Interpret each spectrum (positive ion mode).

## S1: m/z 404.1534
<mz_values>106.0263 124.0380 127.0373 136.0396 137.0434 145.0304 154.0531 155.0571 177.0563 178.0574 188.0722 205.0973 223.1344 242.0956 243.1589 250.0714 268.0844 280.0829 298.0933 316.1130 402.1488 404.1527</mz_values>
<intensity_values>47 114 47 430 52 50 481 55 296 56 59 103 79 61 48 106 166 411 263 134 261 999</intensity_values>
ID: Ion formula probably C15H27NNaO10+. Another ion of the same compound would help confirm this. Eluted at 74 s.

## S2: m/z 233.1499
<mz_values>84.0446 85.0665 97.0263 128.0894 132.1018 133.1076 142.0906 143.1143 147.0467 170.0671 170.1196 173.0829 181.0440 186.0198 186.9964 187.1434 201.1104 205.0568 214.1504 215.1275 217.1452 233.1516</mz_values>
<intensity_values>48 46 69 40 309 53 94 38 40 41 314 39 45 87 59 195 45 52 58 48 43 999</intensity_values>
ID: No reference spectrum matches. Formula: undetermined. Precursor loses CH2O2 to 187.1434. Small ions: 132.1018 C6H14NO2+, 84.0446 C4H6NO+. Commonly read as 84.0446 (glutamate or glutamine fragment), though other structures fit. Eluted at 64 s.

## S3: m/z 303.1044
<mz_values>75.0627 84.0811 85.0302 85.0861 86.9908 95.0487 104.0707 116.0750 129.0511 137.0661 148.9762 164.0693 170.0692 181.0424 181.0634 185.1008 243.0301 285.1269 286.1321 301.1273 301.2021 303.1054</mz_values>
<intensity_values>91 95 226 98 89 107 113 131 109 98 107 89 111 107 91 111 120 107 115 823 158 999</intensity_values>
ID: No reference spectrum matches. Formula: undetermined. Small ions: 84.0811 C5H10N+. Eluted at 58 s.

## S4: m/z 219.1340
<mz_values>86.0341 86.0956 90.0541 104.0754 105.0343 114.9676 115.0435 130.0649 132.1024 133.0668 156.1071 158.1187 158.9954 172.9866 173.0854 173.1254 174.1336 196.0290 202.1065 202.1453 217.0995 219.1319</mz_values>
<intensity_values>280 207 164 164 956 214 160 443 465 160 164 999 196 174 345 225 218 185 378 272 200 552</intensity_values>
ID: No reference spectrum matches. Formula: undetermined. Precursor loses NH3 to 202.1065. Small ions: 132.1024 C6H14NO2+. Eluted at 50 s.

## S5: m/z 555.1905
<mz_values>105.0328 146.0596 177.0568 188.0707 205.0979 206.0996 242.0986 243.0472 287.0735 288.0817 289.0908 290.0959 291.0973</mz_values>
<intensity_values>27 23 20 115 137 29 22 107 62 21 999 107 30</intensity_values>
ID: Ion formula probably C20H36NaO16+. This scan alone may not settle the call. Eluted at 69 s.
Peaks: 243.0472 C8H12NaO7+; 287.0735 C10H16NaO8+; 289.0908 C10H18NaO8+

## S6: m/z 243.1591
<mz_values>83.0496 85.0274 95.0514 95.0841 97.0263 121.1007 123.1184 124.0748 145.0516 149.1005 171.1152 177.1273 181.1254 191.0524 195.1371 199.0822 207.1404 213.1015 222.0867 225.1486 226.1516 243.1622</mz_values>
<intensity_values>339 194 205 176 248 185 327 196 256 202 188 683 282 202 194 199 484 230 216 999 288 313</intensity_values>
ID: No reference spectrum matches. Formula: undetermined. Precursor loses H2O to 225.1486. Small ions: 121.1007 C9H13+, 83.0496 C5H7O+. Eluted at 84 s.

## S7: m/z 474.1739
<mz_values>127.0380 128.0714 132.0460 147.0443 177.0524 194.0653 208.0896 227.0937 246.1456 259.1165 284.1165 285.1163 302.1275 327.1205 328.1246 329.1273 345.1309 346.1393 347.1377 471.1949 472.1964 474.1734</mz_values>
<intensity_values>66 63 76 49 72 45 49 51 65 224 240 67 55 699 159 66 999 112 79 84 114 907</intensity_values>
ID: [M+H]+ of C20H23N7O7, probably Folinic acid, Nc1nc(=O)c2c([nH]1)NCC(CNc1ccc(C(=O)NC(CCC(=O)O)C(=O)O)cc1)N2C=O. Likely class: Carboxylic acids and derivatives. Eluted at 81 s.
Peaks: 128.0714 C6H10NO2+; 147.0443 C9H7O2+; 177.0524 C6H5N6O+; 194.0653 C6H12NO6+; 227.0937 C12H11N4O+; 259.1165 C10H17N3O5+•; 284.1165 C16H16N2O3+•; 285.1163 C6H17N6O7+; 327.1205 C15H15N6O3+ (*C(=O)c1ccc(NCC2CNc3[nH]c(N)nc(=O)c3N2C=O)cc1); 345.1309 C15H17N6O4+; 346.1393 C17H20N3O5+; 474.1734 C20H24N7O7+ precursor
Ranked candidates for C20H23N7O7 [M+H]+: Folinic acid, Nc1nc(=O)c2c([nH]1)NCC(CNc1ccc(C(=O)NC(CCC(=O)O)C(=O)O)cc1)N2C=O: 0.71; CN1C(=O)c2nc(N)nc(=O)n2CC1CNc1ccc(C(=O)NC(CCC(=O)O)C(=O)O)cc1: 0.05; 10-Formyltetrahydrofolate, Nc1nc2c(c(=O)[nH]1)NC(CN(C=O)c1ccc(C(=O)NC(CCC(=O)O)C(=O)O)cc1)CN2: 0.03; not listed: 0.21

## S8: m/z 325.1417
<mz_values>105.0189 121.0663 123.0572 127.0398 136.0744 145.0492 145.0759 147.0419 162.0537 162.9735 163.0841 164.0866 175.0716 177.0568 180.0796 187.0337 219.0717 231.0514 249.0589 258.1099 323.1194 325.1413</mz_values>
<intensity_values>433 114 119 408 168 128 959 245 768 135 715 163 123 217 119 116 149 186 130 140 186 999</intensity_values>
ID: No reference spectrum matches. Formula: undetermined. Small ions: 145.0759 C9H9N2+, 105.0189 C3H5O4+. Eluted at 55 s.

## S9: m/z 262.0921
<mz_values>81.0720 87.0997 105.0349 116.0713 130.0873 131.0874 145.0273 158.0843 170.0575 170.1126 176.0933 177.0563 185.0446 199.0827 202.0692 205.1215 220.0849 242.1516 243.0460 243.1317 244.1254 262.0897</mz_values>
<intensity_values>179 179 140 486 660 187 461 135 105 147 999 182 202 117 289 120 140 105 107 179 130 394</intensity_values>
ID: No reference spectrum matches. Formula: undetermined. Small ions: 116.0713 C5H10NO2+. Eluted at 60 s.

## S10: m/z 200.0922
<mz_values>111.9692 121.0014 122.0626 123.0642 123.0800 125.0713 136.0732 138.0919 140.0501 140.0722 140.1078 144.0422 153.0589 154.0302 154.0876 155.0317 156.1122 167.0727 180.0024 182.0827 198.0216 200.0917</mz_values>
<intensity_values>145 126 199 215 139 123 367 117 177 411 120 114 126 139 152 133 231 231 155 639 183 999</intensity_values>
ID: Ion formula probably C9H14NO4+. Eluted at 66 s.

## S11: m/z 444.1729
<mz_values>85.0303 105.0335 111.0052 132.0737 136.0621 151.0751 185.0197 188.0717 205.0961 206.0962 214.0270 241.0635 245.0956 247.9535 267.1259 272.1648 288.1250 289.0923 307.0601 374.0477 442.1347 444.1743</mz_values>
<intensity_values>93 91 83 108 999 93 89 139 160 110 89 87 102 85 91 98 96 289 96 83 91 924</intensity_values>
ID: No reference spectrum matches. Formula: undetermined. Small ions: 136.0621 C5H6N5+. Commonly read as 136.0621 (protonated adenine), though other structures fit. Eluted at 55 s.

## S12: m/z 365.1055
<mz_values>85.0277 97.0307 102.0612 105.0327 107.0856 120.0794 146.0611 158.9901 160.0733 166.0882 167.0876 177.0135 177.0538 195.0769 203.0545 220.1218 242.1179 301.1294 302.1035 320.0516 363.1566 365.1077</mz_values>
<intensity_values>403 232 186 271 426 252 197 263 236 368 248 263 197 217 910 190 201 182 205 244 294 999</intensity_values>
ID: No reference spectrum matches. Formula: undetermined. Small ions: 107.0856 C8H11+. Eluted at 49 s.

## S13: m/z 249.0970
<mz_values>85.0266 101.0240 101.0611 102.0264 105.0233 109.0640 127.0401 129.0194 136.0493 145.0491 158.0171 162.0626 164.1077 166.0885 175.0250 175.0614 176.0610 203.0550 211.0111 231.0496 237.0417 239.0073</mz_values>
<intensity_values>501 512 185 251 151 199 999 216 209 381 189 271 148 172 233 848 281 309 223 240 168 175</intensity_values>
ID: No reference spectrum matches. Formula: undetermined. Precursor loses C2H6O to 203.0550. Small ions: 101.0240 C4H5O3+. Eluted at 68 s.

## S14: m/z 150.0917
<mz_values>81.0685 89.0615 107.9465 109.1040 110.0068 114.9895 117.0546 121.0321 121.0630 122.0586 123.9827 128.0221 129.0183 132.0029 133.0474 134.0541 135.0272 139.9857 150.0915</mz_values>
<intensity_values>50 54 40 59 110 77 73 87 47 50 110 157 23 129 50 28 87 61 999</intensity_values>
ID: Composition C9H12NO+; not identified further. This scan alone may not settle the call. Eluted at 51 s.

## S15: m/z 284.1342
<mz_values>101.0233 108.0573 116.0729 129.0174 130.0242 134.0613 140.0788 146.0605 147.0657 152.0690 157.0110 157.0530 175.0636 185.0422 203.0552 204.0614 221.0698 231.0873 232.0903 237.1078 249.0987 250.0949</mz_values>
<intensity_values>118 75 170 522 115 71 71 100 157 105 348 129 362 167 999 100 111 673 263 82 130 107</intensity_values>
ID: Tentatively diethyl 2,3,4,5-tetrahydroxyhexanedioate, CCOC(=O)C(O)C(O)C(O)C(O)C(=O)OCC (C10H18O8, [M+NH4]+). Eluted at 65 s.
Peaks: 101.0233 C4H5O3+; 129.0174 C5H5O4+; 147.0657 C6H11O4+; 203.0552 C8H11O6+; 231.0873 C10H15O6+
Ranked candidates for C10H18O8 [M+NH4]+: diethyl 2,3,4,5-tetrahydroxyhexanedioate, CCOC(=O)C(O)C(O)C(O)C(O)C(=O)OCC: 0.51; 2-(2,2-diethoxy-2-hydroxyethyl)-2-hydroxybutanedioic acid, CCOC(O)(CC(O)(CC(=O)O)C(=O)O)OCC: 0.04; diethyl 2,2,3,3-tetrahydroxyhexanedioate, CCOC(=O)CCC(O)(O)C(O)(O)C(=O)OCC: 0.03; not listed: 0.42

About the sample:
Source: Citrus sinensis
Acquired on: maXis 4G
Study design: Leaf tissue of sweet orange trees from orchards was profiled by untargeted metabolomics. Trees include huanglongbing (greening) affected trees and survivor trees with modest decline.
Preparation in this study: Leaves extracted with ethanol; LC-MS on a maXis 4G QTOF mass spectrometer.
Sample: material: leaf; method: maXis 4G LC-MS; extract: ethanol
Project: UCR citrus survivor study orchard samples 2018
